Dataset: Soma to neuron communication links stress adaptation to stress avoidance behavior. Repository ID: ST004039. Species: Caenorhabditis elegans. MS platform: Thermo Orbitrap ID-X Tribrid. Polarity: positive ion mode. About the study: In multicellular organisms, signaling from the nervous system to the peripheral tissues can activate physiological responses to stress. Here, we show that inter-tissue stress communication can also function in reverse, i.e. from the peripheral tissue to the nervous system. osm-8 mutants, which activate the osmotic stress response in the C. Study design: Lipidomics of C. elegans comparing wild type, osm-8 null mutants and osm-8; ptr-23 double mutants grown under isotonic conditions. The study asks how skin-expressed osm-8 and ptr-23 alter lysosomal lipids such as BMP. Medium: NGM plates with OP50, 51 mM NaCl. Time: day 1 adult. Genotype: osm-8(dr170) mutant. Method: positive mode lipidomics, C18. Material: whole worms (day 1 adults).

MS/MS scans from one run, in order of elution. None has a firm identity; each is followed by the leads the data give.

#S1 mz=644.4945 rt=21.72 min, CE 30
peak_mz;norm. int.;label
89.059;86;C4H9O2+
133.086;100;C6H13O3+
177.113;23;
363.976;15;
382.461;16;
459.277;18;
Annotation: Ion C32H70NO11+, likely [M+NH4]+ of C32H66O11; structure open. Class: Organooxygen compounds.
Possible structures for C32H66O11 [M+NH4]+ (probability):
CCCCCCCCCCCCOCCOCCOCCOCCOCCOCCOCCOCCOCCOCCO (0.37)
CC(C)CC(C)CC(CC(C)C)OCCOCCOCCOCCOCCOCCOCCOCCOCCOCCO (0.06)
CCCCCCCCCCC(C)OCCOCCOCCOCCOCCOCCOCCOCCOCCOCCO (in silico) (0.04)
something else (0.53)

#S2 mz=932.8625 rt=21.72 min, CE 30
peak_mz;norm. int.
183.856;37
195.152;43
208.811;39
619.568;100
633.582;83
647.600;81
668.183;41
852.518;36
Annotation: Ion formula C59H114NO6+; adduct and structure open. A better scan would help confirm this. The spectrum may be mixed.

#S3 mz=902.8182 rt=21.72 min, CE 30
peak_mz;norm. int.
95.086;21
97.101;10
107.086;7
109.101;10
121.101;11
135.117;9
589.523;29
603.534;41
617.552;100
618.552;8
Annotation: Ion formula C57H108NO6+; adduct and structure open. The spectrum may be mixed.

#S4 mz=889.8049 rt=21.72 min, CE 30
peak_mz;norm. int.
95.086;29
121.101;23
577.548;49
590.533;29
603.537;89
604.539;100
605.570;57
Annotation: Ion formula C56H106NO6+; adduct and structure open. The selected precursor is its M+1 isotope peak.

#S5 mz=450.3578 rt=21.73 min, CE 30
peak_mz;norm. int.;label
60.081;81;C3H10N+
88.112;100;C5H14N+
118.094;42;
119.004;41;
266.245;36;
Annotation: Tentative composition C27H48NO4+. A better scan would help confirm this. The spectrum may be mixed.

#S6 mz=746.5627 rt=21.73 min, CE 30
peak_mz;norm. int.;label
82.923;20;
89.059;100;C4H9O2+
133.086;82;C6H13O3+
197.985;24;
358.861;22;
Annotation: Tentative composition C37H80NO13+.
Possible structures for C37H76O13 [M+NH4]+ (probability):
CCCCCCCCCCCCCOCCOCCOCCOCCOCCOCCOCCOCCOCCOCCOCCOCCO (0.18)
something else (0.82)

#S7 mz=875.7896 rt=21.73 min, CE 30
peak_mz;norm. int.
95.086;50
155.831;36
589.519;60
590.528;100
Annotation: Tentative composition C55H104NO6+.

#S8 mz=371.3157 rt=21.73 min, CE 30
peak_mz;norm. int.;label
111.045;44;C6H7O2+
129.055;100;C6H9O3+
246.899;36;
343.157;34;
Annotation: [M+H]+ of C22H42O4; best candidate, uncertain: Di(2-ethylhexyl) adipate, CCCCC(CC)COC(=O)CCCCC(=O)OCC(CC)CCCC. Class: Fatty Acyls. A better scan would help confirm this.
Possible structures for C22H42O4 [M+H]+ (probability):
Di(2-ethylhexyl) adipate, CCCCC(CC)COC(=O)CCCCC(=O)OCC(CC)CCCC (0.52)
Dioctyl adipate, CCCCCCCCOC(=O)CCCCC(=O)OCCCCCCCC (0.07)
something else (0.41)

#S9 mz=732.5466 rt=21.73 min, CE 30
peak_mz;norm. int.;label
77.108;32;
83.115;28;
89.060;100;C4H9O2+
133.086;88;C6H13O3+
157.863;34;
569.244;37;
Annotation: Tentative composition C36H78NO13+.
Possible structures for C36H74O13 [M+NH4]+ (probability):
CCCCCCCCCCCCOCCOCCOCCOCCOCCOCCOCCOCCOCCOCCOCCOCCO (0.30)
CCCCCCCOCCOCCOCCOCCOCCOCCOCCOCCOCCOCCOCCOCCOCCCCC (0.03)
CCCCCCOCCOCCOCCOCCOCCOCCOCCOCCOCCOCCOCCOCCOCCCCCC (0.03)
something else (0.64)

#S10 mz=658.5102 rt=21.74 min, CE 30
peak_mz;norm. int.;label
87.045;12;C4H7O2+
89.059;95;C4H9O2+
133.086;100;C6H13O3+
177.113;38;
221.141;11;C13H19NO2+•
539.542;11;
Annotation: Ion C33H72NO11+, likely [M+NH4]+ of C33H68O11; structure open. Class: Organooxygen compounds.
Possible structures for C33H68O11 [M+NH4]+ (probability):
C13-Alcohol-10-ethoxylate, CCCCCCCCCCCCCOCCOCCOCCOCCOCCOCCOCCOCCOCCOCCO (0.23)
CCCCCCCCCCCC(C)OCCOCCOCCOCCOCCOCCOCCOCCOCCOCCO (0.20)
CC(C)CCCCCCCCCCOCCOCCOCCOCCOCCOCCOCCOCCOCCOCCO (0.05)
something else (0.52)

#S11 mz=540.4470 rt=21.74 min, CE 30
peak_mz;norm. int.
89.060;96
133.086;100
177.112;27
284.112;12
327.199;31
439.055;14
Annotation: [M+NH4]+ of C28H58O8; a weak lead is CCCCCCCCCCCCCCOCCOCCOCCOCCOCCOCCOCCO or something close to it. Class: Organooxygen compounds.
Possible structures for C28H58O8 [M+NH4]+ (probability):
CCCCCCCCCCCCCCOCCOCCOCCOCCOCCOCCOCCO (0.60)
something else (0.40)

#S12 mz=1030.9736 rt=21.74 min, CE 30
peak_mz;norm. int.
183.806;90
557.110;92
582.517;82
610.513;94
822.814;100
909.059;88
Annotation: Tentative composition C66H128NO6+. A better scan would help confirm this.

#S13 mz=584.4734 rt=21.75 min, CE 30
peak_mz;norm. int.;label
89.060;89;C4H9O2+
133.086;100;C6H13O3+
142.040;12;
177.112;38;C8H17O4+
371.228;24;C16H35O9+
Annotation: [M+NH4]+ of C30H62O9; a weak lead is CCCCCCCCCCCCCCOCCOCCOCCOCCOCCOCCOCCOCCO or something close to it. Class: Organooxygen compounds.
Possible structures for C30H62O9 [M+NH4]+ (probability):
CCCCCCCCCCCCCCOCCOCCOCCOCCOCCOCCOCCOCCO (0.60)
something else (0.40)

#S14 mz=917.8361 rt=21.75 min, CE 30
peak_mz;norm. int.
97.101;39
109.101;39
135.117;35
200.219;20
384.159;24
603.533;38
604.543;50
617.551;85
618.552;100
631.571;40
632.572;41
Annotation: Ion formula C58H110NO6+; adduct and structure open. Class: Glycerolipids. The selected precursor is its M+1 isotope peak. The spectrum may be mixed.

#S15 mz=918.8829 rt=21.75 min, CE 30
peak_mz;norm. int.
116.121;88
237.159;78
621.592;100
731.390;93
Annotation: Ion formula C59H116NO5+; adduct and structure open. A better scan would help confirm this. Much of the strong signal is not assigned to this ion.

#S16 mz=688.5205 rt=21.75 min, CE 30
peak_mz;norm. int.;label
88.113;18;
89.059;100;C4H9O2+
104.878;19;
133.086;66;C6H13O3+
185.918;19;
333.661;19;
518.920;18;
Annotation: Tentative composition C34H74NO12+.
Possible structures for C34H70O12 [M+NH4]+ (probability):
CCCCCCCCCCCCOCCOCCOCCOCCOCCOCCOCCOCCOCCOCCOCCO (0.16)
CCCCCCCOCCOCCOCCOCCOCCOCCOCCOCCOCCOCCOCCOCCCCC (0.03)
something else (0.81)

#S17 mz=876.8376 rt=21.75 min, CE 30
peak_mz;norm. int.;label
95.085;53;C7H11+
563.502;66;C36H67O4+
577.516;88;C37H69O4+
589.516;50;
590.525;47;C38H70O4+•
591.530;100;
657.900;37;
Annotation: Ion formula C56H110NO5+; adduct and structure open. Class: Glycerolipids. The spectrum may be mixed.

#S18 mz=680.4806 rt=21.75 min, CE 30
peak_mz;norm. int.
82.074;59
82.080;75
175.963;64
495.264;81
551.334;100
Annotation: Ion formula C42H67NO4P+; adduct and structure open. This ion alone may not settle the call. Much of the strong signal is not assigned to this ion.

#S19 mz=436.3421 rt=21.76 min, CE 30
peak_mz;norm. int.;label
71.085;11;C5H11+
149.023;100;C8H5O3+
167.034;15;C8H7O4+
174.127;6;C12H16N+
378.757;7;
Annotation: Ion C26H46NO4+, likely [M+NH4]+ of C26H42O4; structure open. Class: Benzene and substituted derivatives.
Possible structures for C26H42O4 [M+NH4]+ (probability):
Dinonyl phthalate, CCCCCCCCCOC(=O)c1ccccc1C(=O)OCCCCCCCCC (0.11)
Octyl decyl phthalate, CCCCCCCCCCOC(=O)c1ccccc1C(=O)OCCCCCCCC (0.05)
1-O-heptyl 2-O-undecyl benzene-1,2-dicarboxylate, CCCCCCCCCCCOC(=O)c1ccccc1C(=O)OCCCCCCC (0.04)
bis(2-ethylheptyl) benzene-1,2-dicarboxylate, CCCCCC(CC)COC(=O)c1ccccc1C(=O)OCC(CC)CCCCC (0.03)
something else (0.77)

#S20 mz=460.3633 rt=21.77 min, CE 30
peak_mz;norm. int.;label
119.086;47;C9H11+
159.065;100;C7H11O4+
188.229;18;
261.311;19;
265.873;19;
383.316;74;
Annotation: Tentative composition C25H50NO6+.

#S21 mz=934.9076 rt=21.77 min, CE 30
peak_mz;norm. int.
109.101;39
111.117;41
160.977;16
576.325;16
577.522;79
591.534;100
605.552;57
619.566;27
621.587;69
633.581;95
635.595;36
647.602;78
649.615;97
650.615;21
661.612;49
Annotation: By mass alone: 111.117 C8H15+, 109.101 C8H13+. The spectrum may be mixed.

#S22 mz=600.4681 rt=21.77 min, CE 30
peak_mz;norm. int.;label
88.112;12;
89.060;87;C4H9O2+
133.086;100;C6H13O3+
135.043;11;C8H7O2+
177.112;19;C8H17O4+
360.422;12;
408.011;12;
415.253;16;C18H39O10+
Annotation: [M+NH4]+ of C30H62O10; probably Polidocanol, CCCCCCCCCCCCOCCOCCOCCOCCOCCOCCOCCOCCOCCO or a near isomer. Class: Organooxygen compounds.
Possible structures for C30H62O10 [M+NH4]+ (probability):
Polidocanol, CCCCCCCCCCCCOCCOCCOCCOCCOCCOCCOCCOCCOCCO (0.70)
something else (0.30)

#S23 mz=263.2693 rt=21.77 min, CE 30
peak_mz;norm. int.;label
118.122;5;C6H16NO+
132.138;100;C7H18NO+
146.154;15;C8H20NO+
218.841;5;
Annotation: Tentative composition C14H35N2O2+. A better scan would help confirm this.

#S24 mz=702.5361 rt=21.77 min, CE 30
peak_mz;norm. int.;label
87.044;14;C4H7O2+
89.059;100;C4H9O2+
133.085;94;C6H13O3+
177.112;17;C8H17O4+
503.306;17;C22H47O12+
524.467;12;C32H62NO4+
Annotation: Tentative composition C35H76NO12+.
Possible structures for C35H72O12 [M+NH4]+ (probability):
CCCCCCCCCCCCCOCCOCCOCCOCCOCCOCCOCCOCCOCCOCCOCCO (0.41)
something else (0.59)

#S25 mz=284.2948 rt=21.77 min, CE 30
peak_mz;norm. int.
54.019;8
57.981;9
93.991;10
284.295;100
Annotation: Tentative composition C18H38NO+. Possibly formed in the source.
